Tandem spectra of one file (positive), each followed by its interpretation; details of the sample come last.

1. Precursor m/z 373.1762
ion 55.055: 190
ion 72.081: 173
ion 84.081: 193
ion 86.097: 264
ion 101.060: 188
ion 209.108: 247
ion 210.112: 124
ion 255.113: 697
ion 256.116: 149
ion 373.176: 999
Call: Tentative formulas, best first: C20H25N2O5+ (83% of fragment height). The first would be C20H24N2O5 as [M+H]+. If C20H25N2O5+: peaks explained: 255.113 C15H15N2O2+, 209.108 C14H13N2+, 101.060 C5H9O2+, 86.097 C5H12N+, 84.081 C5H10N+, 72.081 C4H10N+, 55.055 C4H7+. Retention time: 162 s.

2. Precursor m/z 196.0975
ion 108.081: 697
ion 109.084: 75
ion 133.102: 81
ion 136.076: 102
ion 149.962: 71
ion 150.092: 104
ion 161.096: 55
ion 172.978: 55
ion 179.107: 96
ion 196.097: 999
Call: Best ion formula, uncertain: C10H14NO3+. Retention time: 162 s.
Ranked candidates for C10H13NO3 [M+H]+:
- 3-(5-formyl-2,4-dimethyl-1H-pyrrol-3-yl)propanoic acid, Cc1[nH]c(C=O)c(C)c1CCC(=O)O 0.13
- something else 0.87
Fragment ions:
- 108.081 C7H10N+
- 136.076 C8H10NO+
- 150.092 C9H12NO+
- 196.097 C10H14NO3+ (precursor)

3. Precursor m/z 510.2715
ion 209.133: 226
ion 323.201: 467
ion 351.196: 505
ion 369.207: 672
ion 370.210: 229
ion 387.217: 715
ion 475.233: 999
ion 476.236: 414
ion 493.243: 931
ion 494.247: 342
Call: No annotation. Retention time: 163 s.

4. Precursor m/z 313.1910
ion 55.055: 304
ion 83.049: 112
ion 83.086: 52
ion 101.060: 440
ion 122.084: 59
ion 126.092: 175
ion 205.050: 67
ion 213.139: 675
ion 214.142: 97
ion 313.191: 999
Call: Best ion formula, uncertain: C19H25N2O2+. Retention time: 184 s.
Fragment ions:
- 55.055 C4H7+
- 83.049 C5H7O+
- 83.086 C6H11+
- 101.060 C5H9O2+
- 126.092 C7H12NO+
- 213.139 C14H17N2+
- 313.191 C19H25N2O2+ (precursor)

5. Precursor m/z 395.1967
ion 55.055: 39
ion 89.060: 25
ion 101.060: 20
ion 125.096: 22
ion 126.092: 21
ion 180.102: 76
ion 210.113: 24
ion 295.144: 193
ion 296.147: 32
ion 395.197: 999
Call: Ion C23H27N2O4+, likely [M+H]+ of C23H26N2O4; structure open. Retention time: 189 s.
Ranked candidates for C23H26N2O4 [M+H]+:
- CC(C)(C)C#Cc1ccc2c(c1)CCn1c-2cc(OCC2COCCO2)nc1=O 0.19
- O=c1nc(OCC2COCCO2)cc2n1CCc1cc(C3=CCCCC3)ccc1-2 0.05
- CCCCC#Cc1ccc2c(c1)CCn1c-2cc(OCC2COCCO2)nc1=O 0.05
- something else 0.71
Fragment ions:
- 55.055 C4H7+
- 101.060 C5H9O2+
- 125.096 C8H13O+
- 126.092 C7H12NO+
- 180.102 C10H14NO2+
- 210.113 C11H16NO3+
- 295.144 C18H19N2O2+
- 395.197 C23H27N2O4+ (precursor)

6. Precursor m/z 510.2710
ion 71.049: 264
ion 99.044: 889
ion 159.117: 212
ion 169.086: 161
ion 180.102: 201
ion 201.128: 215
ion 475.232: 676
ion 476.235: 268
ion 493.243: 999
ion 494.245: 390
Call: Tentative formulas, best first: C26H40NO9+ (88% of fragment height). The first would be C26H36O9 as [M+NH4]+. If C26H40NO9+: main product ions: 493.243 C26H37O9+, 475.232 C26H35O8+, 201.128 C14H17O+, 180.102 C10H14NO2+, 169.086 C9H13O3+, 159.117 C12H15+, 99.044 C5H7O2+, 71.049 C4H7O+. Retention time: 196 s.

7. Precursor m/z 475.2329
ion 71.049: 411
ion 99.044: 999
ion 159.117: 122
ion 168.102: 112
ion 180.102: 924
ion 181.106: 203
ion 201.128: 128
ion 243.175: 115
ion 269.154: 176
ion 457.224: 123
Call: Best ion formula, uncertain: C26H35O8+. Retention time: 204 s.
Fragment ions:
- 71.049 C4H7O+
- 99.044 C5H7O2+
- 159.117 C12H15+
- 201.128 C14H17O+
- 243.175 C17H23O+
- 269.154 C18H21O2+
- 457.224 C26H33O7+

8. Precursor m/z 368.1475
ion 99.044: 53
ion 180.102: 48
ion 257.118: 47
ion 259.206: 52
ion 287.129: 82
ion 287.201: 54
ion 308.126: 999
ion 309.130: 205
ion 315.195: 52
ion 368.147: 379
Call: Best ion formula, uncertain: C19H23NNaO5+. Retention time: 207 s.
Fragment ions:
- 99.044 C5H7O2+
- 180.102 C10H14NO2+
- 257.118 C16H17O3+
- 287.129 C17H19O4+
- 308.126 C17H19NNaO3+
- 368.147 C19H23NNaO5+ (precursor)

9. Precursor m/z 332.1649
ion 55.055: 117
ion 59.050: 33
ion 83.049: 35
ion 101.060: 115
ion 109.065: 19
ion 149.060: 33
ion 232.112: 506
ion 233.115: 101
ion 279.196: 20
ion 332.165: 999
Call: Ion C22H22NO2+, likely [M]+ of C22H22NO2; structure open. Retention time: 210 s.
Ranked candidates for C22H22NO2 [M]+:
- 5-(3,5-diphenylpyridin-1-ium-1-yl)pentanoic acid, O=C(O)CCCC[n+]1cc(-c2ccccc2)cc(-c2ccccc2)c1 0.48
- O=C(O)CCCC[n+]1ccc(C=Cc2cccc3ccccc23)cc1 (in silico) 0.06
- something else 0.46
Fragment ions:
- 55.055 C4H7+
- 59.050 C3H7O+
- 83.049 C5H7O+
- 101.060 C5H9O2+
- 149.060 C9H9O2+
- 232.112 C17H14N+
- 332.165 C22H22NO2+ (precursor)

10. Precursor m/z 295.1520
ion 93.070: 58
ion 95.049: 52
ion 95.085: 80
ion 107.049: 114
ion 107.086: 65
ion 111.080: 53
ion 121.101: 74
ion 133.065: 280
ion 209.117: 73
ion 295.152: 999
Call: Best ion formula, uncertain: C14H24NaO5+. This ion alone may not settle the call. Retention time: 210 s.
Fragment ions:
- 93.070 C7H9+
- 95.049 C6H7O+
- 95.085 C7H11+
- 107.049 C7H7O+
- 107.086 C8H11+
- 111.080 C7H11O+
- 121.101 C9H13+
- 133.065 C9H9O+
- 209.117 C12H17O3+
- 295.152 C14H24NaO5+ (precursor)

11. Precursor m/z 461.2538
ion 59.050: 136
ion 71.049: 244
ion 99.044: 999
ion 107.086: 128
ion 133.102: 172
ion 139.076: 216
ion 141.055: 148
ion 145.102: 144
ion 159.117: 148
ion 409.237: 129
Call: Best ion formula, uncertain: C26H37O7+. Retention time: 214 s.
Fragment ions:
- 59.050 C3H7O+
- 71.049 C4H7O+
- 99.044 C5H7O2+
- 107.086 C8H11+
- 133.102 C10H13+
- 139.076 C8H11O2+
- 141.055 C7H9O3+
- 145.102 C11H13+
- 159.117 C12H15+

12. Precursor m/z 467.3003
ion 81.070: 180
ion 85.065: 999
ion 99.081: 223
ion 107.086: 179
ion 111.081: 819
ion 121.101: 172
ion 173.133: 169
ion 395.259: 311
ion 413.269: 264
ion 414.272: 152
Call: Ion C26H43O7+, likely [M+H]+ of C26H42O7; structure open. Retention time: 216 s.
Fragment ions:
- 81.070 C6H9+
- 85.065 C5H9O+
- 99.081 C6H11O+
- 107.086 C8H11+
- 111.081 C7H11O+
- 121.101 C9H13+
- 173.133 C13H17+
- 395.259 C26H35O3+
- 413.269 C26H37O4+

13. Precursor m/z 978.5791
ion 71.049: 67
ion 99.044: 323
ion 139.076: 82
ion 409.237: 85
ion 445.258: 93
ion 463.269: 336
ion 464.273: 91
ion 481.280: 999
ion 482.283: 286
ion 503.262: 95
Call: Ion C52H84NO16+, likely [2M+NH4]+ of C26H40O8; structure open. This ion alone may not settle the call. Retention time: 217 s.
Fragment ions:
- 71.049 C4H7O+
- 99.044 C5H7O2+
- 139.076 C8H11O2+
- 409.237 C26H33O4+
- 445.258 C26H37O6+
- 463.269 C26H39O7+
- 481.280 C26H41O8+

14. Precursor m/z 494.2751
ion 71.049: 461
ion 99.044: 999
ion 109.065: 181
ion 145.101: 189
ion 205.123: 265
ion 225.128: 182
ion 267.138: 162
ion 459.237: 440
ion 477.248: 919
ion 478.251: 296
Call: Ion C26H40NO8+, likely [M+NH4]+ of C26H36O8; structure open. Retention time: 218 s.
Fragment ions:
- 71.049 C4H7O+
- 99.044 C5H7O2+
- 109.065 C7H9O+
- 145.101 C11H13+
- 205.123 C13H17O2+
- 225.128 C16H17O+
- 267.138 C18H19O2+
- 459.237 C26H35O7+
- 477.248 C26H37O8+

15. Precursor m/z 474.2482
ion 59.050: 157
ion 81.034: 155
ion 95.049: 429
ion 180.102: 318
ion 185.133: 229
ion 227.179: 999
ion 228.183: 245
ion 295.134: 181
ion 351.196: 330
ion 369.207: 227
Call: Tentative formulas, best first: C26H36NO7+ (95% of fragment height). If C26H36NO7+: main product ions: 369.207 C23H29O4+, 351.196 C23H27O3+, 295.134 C19H19O3+, 227.179 C17H23+, 185.133 C14H17+, 180.102 C10H14NO2+, 95.049 C6H7O+, 81.034 C5H5O+, 59.050 C3H7O+. Retention time: 223 s.

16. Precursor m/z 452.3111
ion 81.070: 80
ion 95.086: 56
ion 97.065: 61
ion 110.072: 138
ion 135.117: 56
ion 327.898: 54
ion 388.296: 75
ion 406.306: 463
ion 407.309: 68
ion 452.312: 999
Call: Ion C24H42N3O5+, likely [M+H]+ of C24H41N3O5; structure open. Retention time: 230 s.
Ranked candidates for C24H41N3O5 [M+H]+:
- O=C(O)CCCCCCCCCCCCCCCCC(=O)NC(Cc1cnc[nH]1)C(=O)O (in silico) 0.17
- something else 0.83
Fragment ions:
- 81.070 C6H9+
- 95.086 C7H11+
- 97.065 C6H9O+
- 110.072 C5H8N3+
- 135.117 C10H15+
- 388.296 C23H38N3O2+
- 406.306 C23H40N3O3+
- 452.312 C24H42N3O5+ (precursor)

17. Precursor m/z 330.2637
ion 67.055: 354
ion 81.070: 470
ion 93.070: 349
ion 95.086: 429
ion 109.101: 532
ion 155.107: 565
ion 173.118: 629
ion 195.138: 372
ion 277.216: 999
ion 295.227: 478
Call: Best ion formula, uncertain: C18H36NO4+. Retention time: 231 s.
Fragment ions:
- 67.055 C5H7+
- 81.070 C6H9+
- 93.070 C7H9+
- 95.086 C7H11+
- 109.101 C8H13+
- 155.107 C9H15O2+
- 173.118 C9H17O3+
- 277.216 C18H29O2+
- 295.227 C18H31O3+

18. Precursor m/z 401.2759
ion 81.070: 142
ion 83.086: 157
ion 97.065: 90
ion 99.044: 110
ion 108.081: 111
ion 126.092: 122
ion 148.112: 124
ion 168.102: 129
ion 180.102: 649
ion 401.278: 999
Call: Best ion formula, uncertain: C22H38N2NaO3+. This ion alone may not settle the call. Retention time: 236 s.
Fragment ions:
- 81.070 C6H9+
- 83.086 C6H11+
- 97.065 C6H9O+
- 99.044 C5H7O2+
- 108.081 C7H10N+
- 126.092 C7H12NO+
- 148.112 C10H14N+
- 168.102 C9H14NO2+
- 180.102 C10H14NO2+
- 401.278 C22H38N2NaO3+ (precursor)

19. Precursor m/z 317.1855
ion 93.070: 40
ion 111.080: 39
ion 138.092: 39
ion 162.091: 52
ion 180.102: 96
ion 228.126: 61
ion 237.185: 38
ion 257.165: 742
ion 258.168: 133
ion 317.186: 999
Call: Best ion formula, uncertain: C18H25N2O3+. Retention time: 249 s.
Fragment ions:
- 93.070 C7H9+
- 111.080 C7H11O+
- 138.092 C8H12NO+
- 162.091 C10H12NO+
- 180.102 C10H14NO2+
- 257.165 C16H21N2O+
- 317.186 C18H25N2O3+ (precursor)

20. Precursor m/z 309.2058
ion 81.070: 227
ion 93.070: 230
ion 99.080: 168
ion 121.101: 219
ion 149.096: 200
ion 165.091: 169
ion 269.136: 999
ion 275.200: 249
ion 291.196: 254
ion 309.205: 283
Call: Composition C18H29O4+; not identified further. This scan alone may not settle the call. Retention time: 271 s.
Fragment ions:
- 81.070 C6H9+
- 93.070 C7H9+
- 99.080 C6H11O+
- 121.101 C9H13+
- 149.096 C10H13O+
- 165.091 C10H13O2+
- 291.196 C18H27O3+
- 309.205 C18H29O4+ (precursor)

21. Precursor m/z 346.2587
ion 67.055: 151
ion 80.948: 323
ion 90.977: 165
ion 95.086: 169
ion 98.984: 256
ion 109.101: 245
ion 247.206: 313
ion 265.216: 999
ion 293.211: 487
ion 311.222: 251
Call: Ion C18H36NO5+, likely [M+NH4]+ of C18H32O5; structure open. This scan alone may not settle the call. Retention time: 276 s.
Fragment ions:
- 67.055 C5H7+
- 95.086 C7H11+
- 109.101 C8H13+
- 247.206 C17H27O+
- 265.216 C17H29O2+
- 293.211 C18H29O3+
- 311.222 C18H31O4+

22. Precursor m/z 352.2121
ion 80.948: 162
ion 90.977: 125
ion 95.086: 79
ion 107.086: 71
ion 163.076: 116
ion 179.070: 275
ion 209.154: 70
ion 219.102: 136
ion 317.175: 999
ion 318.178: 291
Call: Best ion formula, uncertain: C19H30NO5+. Retention time: 278 s.
Fragment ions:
- 95.086 C7H11+
- 107.086 C8H11+
- 163.076 C10H11O2+
- 179.070 C10H11O3+
- 209.154 C13H21O2+
- 219.102 C13H15O3+
- 317.175 C19H25O4+

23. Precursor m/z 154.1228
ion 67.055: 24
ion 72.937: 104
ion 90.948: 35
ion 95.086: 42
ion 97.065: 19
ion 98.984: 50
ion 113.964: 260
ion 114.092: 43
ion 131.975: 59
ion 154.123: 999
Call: Likely inorganic or metal-containing ion. Retention time: 319 s.

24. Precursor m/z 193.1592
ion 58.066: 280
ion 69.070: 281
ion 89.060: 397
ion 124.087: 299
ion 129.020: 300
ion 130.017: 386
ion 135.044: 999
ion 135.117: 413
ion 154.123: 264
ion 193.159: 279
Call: Composition C13H21O+; not identified further. This scan alone may not settle the call. Some main peaks are unassigned, so the spectrum may be mixed. Retention time: 322 s.

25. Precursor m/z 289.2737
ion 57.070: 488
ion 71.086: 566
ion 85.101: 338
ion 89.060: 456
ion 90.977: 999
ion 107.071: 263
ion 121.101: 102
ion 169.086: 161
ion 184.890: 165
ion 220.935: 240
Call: Ion C17H37O3+, likely [M+H]+ of C17H36O3; structure open. Likely class: Organooxygen compounds. Retention time: 377 s.
Ranked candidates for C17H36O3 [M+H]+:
- 2-(2-tridecoxyethoxy)ethanol, CCCCCCCCCCCCCOCCOCCO 0.30
- 2-[2-(11-methyldodecoxy)ethoxy]ethanol, CC(C)CCCCCCCCCCOCCOCCO 0.04
- something else 0.66
Fragment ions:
- 57.070 C4H9+
- 71.086 C5H11+
- 85.101 C6H13+
- 107.071 C4H11O3+
- 121.101 C9H13+

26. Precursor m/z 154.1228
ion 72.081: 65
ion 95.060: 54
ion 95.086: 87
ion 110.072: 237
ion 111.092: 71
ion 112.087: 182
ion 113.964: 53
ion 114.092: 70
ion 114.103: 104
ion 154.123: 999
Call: Best ion formula, uncertain: C9H16NO+. Retention time: 410 s.

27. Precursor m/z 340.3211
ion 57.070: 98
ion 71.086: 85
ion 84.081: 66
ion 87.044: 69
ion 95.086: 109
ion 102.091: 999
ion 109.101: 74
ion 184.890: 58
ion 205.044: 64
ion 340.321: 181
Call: Ion C21H42NO2+, likely [M+H]+ of C21H41NO2; structure open. Retention time: 427 s.
Ranked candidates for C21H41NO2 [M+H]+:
- N-(4-oxopentyl)hexadecanamide, CCCCCCCCCCCCCCCC(=O)NCCCC(C)=O 0.19
- N-(2-oxopentan-3-yl)hexadecanamide, CCCCCCCCCCCCCCCC(=O)NC(CC)C(C)=O 0.14
- something else 0.67
Fragment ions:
- 57.070 C4H9+
- 71.086 C5H11+
- 84.081 C5H10N+
- 87.044 C4H7O2+
- 95.086 C7H11+
- 102.091 C5H12NO+
- 109.101 C8H13+
- 340.321 C21H42NO2+ (precursor)
